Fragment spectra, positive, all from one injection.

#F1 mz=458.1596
over 50%: 136.0760 [C8H10NO+]; 164.0709 [C9H10NO2+]; 241.0646; 259.0753; 302.1033 [C16H16NO5+]
15 to 50%: 122.0601 [C7H8NO+]; 138.0553 [C7H8NO2+]; 182.0818 [C9H12NO3+]; 195.0587 [C9H11N2OS+]; 229.0646; 301.1172; 319.1293 [C16H19N2O5+]
up to 15%: 96.9889; 125.9071; 132.0122 [C4H6NO2S+]; 134.0816 [C5H12NO3+]; 140.0161 [C6H6NOS+]; 142.0321 [C6H8NOS+]; 207.0766 [C10H11N2O3+]; 255.1123 [C15H15N2O2+]; 256.0975 [C15H14NO3+]; 308.2859; 320.1147; 340.4218; 440.1474 [C19H26N3O7S+]
Identity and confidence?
Ion C19H28N3O8S+, likely [M+H]+ of C19H27N3O8S; structure open. (p = 0.80). Observed at 0.6 min.

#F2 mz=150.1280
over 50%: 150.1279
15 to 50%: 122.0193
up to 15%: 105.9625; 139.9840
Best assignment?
Ion formula probably C10H16N+. Observed at 1.8 min.

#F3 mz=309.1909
over 50%: 111.1169 [C8H15+]; 129.1275 [C8H17O+]
up to 15%: 85.0287 [C4H5O2+]; 87.0806; 97.0283; 104.8901; 127.0390; 136.0758; 137.1199; 147.0445 [C9H7O2+]; 147.1382; 149.9872; 291.1211
Best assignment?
Ion C14H29O7+, likely [M+H]+ of C14H28O7; structure open. (p = 0.90). Observed at 2.1 min.

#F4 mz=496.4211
over 50%: 89.0599; 133.0859
15 to 50%: 177.1124; 283.1756 [C12H27O7+]; 479.3967 [C26H55O7+]
up to 15%: 83.0859 [C6H11+]; 85.1015 [C6H13+]; 97.1012 [C7H13+]; 117.0914 [C6H13O2+]; 145.9787; 217.0159; 262.2492
What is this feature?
[M+NH4]+ of C26H54O7; a weak lead is 3,6,9,12,15,18-Hexaoxadotriacontan-1-ol, CCCCCCCCCCCCCCOCCOCCOCCOCCOCCOCCO or something close to it. Class: Organooxygen compounds. (p = 0.57). Observed at 5.7 min.
Structure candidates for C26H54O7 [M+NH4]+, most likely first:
3,6,9,12,15,18-Hexaoxadotriacontan-1-ol, CCCCCCCCCCCCCCOCCOCCOCCOCCOCCOCCO, p=57%
other, p=43%

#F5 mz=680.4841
over 50%: 184.0736 [C5H15NO4P+]
15 to 50%: 551.5042
up to 15%: 81.0703; 83.0857; 86.0965 [C5H12N+]; 91.9590; 95.0859 [C7H11+]; 109.1009; 148.9560; 308.9618; 363.2408; 495.2662; 551.3276
Best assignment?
Ion formula probably C35H71NO9P+. Class: Glycerophospholipids. (p = 0.68). Observed at 5.7 min.

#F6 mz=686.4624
over 50%: 279.1232 [C15H19O5+]; 445.1882
15 to 50%: 574.4910
up to 15%: 81.0704 [C6H9+]; 89.0598; 95.0857 [C7H11+]; 107.0497 [C7H7O+]; 107.0859 [C8H11+]; 109.1016 [C8H13+]; 127.0969; 133.0864; 149.0600 [C9H9O2+]; 219.1761; 249.7629; 408.7512; 410.8566; 530.6942
Annotation?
Ion C40H64NO8+, likely [M+NH4]+ of C40H60O8; structure open. Class: Benzene and substituted derivatives. This scan alone may not settle the call. (p = 0.86). Observed at 5.7 min.
Structure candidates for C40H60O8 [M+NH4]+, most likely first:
CC(C)(C)c1cc(CCC(=O)OCC2(COC(=O)CCc3cc(C(C)(C)C)c(O)c(C(C)(C)C)c3)COCOC2)cc(C(C)(C)C)c1O (in silico), p=15%
CC(COC=O)(COC(=O)CCc1cc(C(C)(C)C)c(O)c(C(C)(C)C)c1)COC(=O)CCc1cc(C(C)(C)C)c(O)c(C(C)(C)C)c1, p=4%
other, p=81%

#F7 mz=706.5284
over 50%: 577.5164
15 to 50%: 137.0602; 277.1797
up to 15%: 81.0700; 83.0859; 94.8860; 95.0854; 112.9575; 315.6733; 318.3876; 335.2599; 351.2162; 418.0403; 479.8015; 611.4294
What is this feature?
By mass alone: 137.0602 C8H9O2+, 95.0854 C7H11+, 83.0859 C6H11+, 81.0700 C6H9+. Observed at 5.9 min.

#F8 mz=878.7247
over 50%: 167.0704 [C9H11O3+]; 431.3520 [C28H47O3+]
15 to 50%: 151.0755 [C9H11O2+]
up to 15%: 81.0700 [C6H9+]; 85.1011; 109.1005; 165.0550 [C9H9O3+]; 165.0912 [C10H13O2+]; 181.0870 [C10H13O3+]; 189.0906 [C12H13O2+]; 193.0855 [C11H13O3+]; 207.1018 [C12H15O3+]; 217.1227; 276.7598; 285.7817; 404.1300
What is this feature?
Ion C56H96NO6+, likely [2M+NH4]+ of C28H46O3; structure open. Another ion of the same compound would help confirm this. (p = 0.70). Observed at 6.6 min.

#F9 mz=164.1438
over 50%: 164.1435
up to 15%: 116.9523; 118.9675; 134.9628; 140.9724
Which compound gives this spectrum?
Ion formula probably C11H18N+. Observed at 8.0 min.

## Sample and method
Source: Cucumis melo (melon)
Acquired on: Q Exactive
Sample metadata: material: leaves; treatment: Bacillus subtilis triple mutant alone; time: 5 days
Project: bacterized leaves
